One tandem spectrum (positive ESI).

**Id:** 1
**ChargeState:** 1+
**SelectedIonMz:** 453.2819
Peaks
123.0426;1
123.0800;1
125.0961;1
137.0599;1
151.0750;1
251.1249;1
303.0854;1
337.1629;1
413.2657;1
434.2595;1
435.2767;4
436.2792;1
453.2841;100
Best ion formula, uncertain: C23H42NaO7+. This scan alone may not settle the call. RT 4.0 min.

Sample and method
Source given for the study: built environment
Mass spectrometer: Q Exactive
Preparation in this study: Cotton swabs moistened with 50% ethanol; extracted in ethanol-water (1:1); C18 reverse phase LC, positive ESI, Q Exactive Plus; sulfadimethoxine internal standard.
Method: C18 positive ESI Q Exactive Plus
Setting: teaching building
Material: cloth surface swab
Extract: 50% ethanol
Surface location: elevatorFloor
Title: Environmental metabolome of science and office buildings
Keywords: built environment
